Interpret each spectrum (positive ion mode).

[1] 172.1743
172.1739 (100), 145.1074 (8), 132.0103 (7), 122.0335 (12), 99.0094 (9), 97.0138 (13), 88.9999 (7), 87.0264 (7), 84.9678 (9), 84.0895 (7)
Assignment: No annotation. RT 3.2 min.

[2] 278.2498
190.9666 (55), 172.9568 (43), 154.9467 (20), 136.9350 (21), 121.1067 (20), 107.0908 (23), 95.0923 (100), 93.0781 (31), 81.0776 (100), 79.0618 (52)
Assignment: Tentative composition C18H32NO+. A better scan would help confirm this. Much of the strong signal is not assigned to this ion. RT 3.8 min.

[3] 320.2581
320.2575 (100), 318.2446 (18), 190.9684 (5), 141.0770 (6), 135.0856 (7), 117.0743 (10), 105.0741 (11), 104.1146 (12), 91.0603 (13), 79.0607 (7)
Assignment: Tentative composition C20H34NO2+. RT 3.7 min.

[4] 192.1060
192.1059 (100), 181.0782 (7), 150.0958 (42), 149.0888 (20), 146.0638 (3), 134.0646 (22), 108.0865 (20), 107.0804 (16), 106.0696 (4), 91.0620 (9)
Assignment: Mass differences fit C2H2O to 150.0958. Ranked ion formulas (unconfirmed): C8H18NO2S+ (score 0.54, explains 63%). The first would be C8H17NO2S as [M+H]+. If C8H18NO2S+: fragments: 150.0958 C6H16NOS+, 146.0638 C6H12NOS+, 134.0646 C5H12NOS+, 106.0696 C4H12NS+. RT 2.5 min.

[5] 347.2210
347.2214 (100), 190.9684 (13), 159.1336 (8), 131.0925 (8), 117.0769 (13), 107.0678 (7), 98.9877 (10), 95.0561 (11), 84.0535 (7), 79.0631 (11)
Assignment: Tentative composition C21H31O4+. A better scan would help confirm this. RT 3.8 min.

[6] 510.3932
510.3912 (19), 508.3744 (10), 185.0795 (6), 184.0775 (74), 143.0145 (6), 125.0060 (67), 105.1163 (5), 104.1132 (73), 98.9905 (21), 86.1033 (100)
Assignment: The ion is C26H57NO6P+. Much of the strong signal is not assigned to this ion. RT 3.8 min.

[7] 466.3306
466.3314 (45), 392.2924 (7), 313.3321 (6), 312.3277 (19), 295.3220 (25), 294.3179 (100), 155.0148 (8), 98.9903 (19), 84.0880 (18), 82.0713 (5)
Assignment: A weak lead: LPE O-18:1, C23H48NO6P, [M+H]+. A better scan would help confirm this. Estimated probability 0.54. RT 3.8 min.
Fragment ions: 294.3179 C20H40N+; 312.3277 C20H42NO+; 392.2924 C20H43NO4P+ (C3H6O2 lost); 466.3314 C23H49NO6P+ precursor

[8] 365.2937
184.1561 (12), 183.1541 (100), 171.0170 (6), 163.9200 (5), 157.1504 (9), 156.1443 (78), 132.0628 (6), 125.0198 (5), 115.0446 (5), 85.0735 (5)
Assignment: Tentative composition C20H37N4O2+. This ion alone may not settle the call. Much of the strong signal is not assigned to this ion. RT 2.7 min.

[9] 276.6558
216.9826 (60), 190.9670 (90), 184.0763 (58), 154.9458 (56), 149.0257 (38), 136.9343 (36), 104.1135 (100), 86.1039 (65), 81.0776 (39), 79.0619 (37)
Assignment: Likely inorganic or metal-containing ion. A better scan would help confirm this. Estimated probability 0.78. RT 3.5 min.

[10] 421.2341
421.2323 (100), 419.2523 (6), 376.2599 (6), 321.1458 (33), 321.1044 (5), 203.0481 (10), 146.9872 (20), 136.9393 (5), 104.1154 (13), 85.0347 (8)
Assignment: [M+Na]+ of C18H39O7P; best candidate, uncertain: Tri(butoxyethyl)phosphate, CCCCOCCOP(=O)(OCCOCCCC)OCCOCCCC. RT 3.7 min.

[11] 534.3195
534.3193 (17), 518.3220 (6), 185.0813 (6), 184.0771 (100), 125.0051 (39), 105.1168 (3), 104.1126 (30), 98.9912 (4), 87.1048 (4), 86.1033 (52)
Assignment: Tentative composition C26H49NO8P+. This ion alone may not settle the call. Much of the strong signal is not assigned to this ion. RT 3.1 min.

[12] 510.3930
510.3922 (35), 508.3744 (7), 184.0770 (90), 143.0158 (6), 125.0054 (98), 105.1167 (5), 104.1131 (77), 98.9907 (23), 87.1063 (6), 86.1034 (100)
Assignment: The ion is C26H57NO6P+. Much of the strong signal is not assigned to this ion. RT 3.8 min.

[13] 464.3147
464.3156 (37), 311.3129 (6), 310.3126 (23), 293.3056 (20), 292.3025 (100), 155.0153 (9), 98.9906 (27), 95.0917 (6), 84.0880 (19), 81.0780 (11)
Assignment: Probably LPE O-18:2, C23H46NO6P, as [M+H]+. Estimated probability 0.80. RT 3.6 min.
Fragment ions: 292.3025 C20H38N+; 310.3126 C20H40NO+; 464.3156 C23H47NO6P+ precursor

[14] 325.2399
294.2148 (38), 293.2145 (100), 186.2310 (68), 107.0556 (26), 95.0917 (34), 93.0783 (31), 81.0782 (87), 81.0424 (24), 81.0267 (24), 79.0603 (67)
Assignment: Mass differences fit CH4O to 293.2145. RT 3.9 min.

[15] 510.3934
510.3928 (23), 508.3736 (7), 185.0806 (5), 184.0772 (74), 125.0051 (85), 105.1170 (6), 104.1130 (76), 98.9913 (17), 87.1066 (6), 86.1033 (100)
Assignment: The ion is C26H57NO6P+. Much of the strong signal is not assigned to this ion. RT 3.8 min.

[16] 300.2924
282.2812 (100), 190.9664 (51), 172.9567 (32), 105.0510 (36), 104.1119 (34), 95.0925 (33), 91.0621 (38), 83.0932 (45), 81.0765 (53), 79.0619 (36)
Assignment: Tentative composition C18H38NO2+. A better scan would help confirm this. Much of the strong signal is not assigned to this ion. RT 3.3 min.

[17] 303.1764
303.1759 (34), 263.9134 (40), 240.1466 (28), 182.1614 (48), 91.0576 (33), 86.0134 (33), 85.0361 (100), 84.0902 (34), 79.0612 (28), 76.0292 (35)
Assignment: Unknown. RT 2.5 min.

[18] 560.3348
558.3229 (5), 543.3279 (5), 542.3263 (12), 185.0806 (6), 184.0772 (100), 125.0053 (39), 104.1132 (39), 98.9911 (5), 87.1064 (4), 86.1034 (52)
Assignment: C28H51NO8P+; most likely C28H50NO8P as [M+H]+. No structure assigned. Much of the strong signal is not assigned to this ion. RT 3.1 min.

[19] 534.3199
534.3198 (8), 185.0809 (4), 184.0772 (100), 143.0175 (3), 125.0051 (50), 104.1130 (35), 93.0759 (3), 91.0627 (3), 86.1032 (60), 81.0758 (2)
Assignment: Tentative composition C26H49NO8P+. A better scan would help confirm this. Much of the strong signal is not assigned to this ion. RT 3.1 min.

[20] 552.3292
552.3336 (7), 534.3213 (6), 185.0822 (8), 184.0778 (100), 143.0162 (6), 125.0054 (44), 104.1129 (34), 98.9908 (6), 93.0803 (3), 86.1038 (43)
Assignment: The ion is C26H51NO9P+. Much of the strong signal is not assigned to this ion. RT 2.8 min.

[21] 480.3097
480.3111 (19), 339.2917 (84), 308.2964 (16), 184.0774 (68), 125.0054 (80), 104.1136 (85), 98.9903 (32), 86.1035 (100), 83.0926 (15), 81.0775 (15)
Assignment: The ion is C23H47NO7P+. Much of the strong signal is not assigned to this ion. RT 3.5 min.

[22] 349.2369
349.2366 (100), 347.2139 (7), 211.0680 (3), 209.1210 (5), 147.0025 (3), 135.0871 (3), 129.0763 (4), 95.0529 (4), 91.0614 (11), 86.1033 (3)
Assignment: No confident match or formula. RT 3.7 min.

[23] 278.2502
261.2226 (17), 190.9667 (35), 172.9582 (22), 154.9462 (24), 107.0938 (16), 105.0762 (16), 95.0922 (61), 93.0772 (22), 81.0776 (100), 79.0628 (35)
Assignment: Tentative composition C18H32NO+. A better scan would help confirm this. Much of the strong signal is not assigned to this ion. RT 3.8 min.

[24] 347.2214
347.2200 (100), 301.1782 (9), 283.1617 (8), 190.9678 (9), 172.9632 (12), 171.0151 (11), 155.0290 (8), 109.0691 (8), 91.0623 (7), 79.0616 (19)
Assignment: Tentative composition C21H31O4+. A better scan would help confirm this. RT 3.8 min.

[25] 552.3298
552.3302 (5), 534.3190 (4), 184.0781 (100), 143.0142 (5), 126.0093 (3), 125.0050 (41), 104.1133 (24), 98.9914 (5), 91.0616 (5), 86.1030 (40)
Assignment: Tentative composition C26H51NO9P+. Much of the strong signal is not assigned to this ion. RT 2.8 min.

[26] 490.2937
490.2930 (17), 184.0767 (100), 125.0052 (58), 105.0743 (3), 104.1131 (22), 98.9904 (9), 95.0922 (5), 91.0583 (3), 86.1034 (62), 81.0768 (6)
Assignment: Tentative composition C24H45NO7P+. Much of the strong signal is not assigned to this ion. RT 3.2 min.

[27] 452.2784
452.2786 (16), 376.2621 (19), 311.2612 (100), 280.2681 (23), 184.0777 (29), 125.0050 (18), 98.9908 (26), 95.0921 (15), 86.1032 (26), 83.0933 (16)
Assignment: Tentative composition C21H43NO7P+. RT 3.3 min.

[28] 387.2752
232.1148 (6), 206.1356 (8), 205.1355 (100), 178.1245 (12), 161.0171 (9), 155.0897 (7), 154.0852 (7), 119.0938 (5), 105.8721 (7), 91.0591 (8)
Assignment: Tentative composition C20H36N4NaO2+. A better scan would help confirm this. Estimated probability 0.75. RT 2.8 min.
Fragment ions: 154.0852 C6H13NNaO2+; 155.0897 C4H12N4NaO+; 178.1245 C11H16NO+; 205.1355 C12H17N2O+

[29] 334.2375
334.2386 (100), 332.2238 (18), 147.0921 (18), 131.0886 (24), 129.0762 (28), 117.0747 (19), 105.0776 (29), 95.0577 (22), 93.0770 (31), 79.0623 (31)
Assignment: Tentative composition C20H32NO3+. Much of the strong signal is not assigned to this ion. RT 3.1 min.

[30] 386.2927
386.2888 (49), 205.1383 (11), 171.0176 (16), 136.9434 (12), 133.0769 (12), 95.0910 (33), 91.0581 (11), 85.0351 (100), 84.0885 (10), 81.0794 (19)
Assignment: No annotation. RT 3.0 min.

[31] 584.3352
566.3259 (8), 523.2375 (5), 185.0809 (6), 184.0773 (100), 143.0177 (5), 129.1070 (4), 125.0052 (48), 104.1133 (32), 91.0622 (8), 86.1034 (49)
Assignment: Probably PC 22:5, C30H50NO8P, as [M+H]+. Much of the strong signal is not assigned to this ion. RT 3.1 min.

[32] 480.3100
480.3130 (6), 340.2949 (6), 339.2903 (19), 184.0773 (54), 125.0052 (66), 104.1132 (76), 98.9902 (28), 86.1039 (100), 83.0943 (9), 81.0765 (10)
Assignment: The ion is C23H47NO7P+. Much of the strong signal is not assigned to this ion. RT 3.6 min.

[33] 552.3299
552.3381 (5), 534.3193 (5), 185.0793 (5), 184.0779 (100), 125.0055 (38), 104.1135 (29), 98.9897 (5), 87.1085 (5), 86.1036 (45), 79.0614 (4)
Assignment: Tentative composition C26H51NO9P+. Much of the strong signal is not assigned to this ion. RT 2.9 min.

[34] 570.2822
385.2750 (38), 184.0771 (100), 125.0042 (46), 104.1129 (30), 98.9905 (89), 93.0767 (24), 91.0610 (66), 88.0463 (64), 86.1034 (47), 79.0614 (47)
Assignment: A weak lead: LPS 22:6, C28H44NO9P, [M+H]+. RT 3.8 min.

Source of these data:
Acquired on: impact
Study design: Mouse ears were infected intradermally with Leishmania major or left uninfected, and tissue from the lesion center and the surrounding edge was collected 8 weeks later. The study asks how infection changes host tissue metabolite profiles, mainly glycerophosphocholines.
Run type: pooled QC
Method: aqueous extract, LC-MS positive
Dataset: Leishmania major ear infection Apr 2017
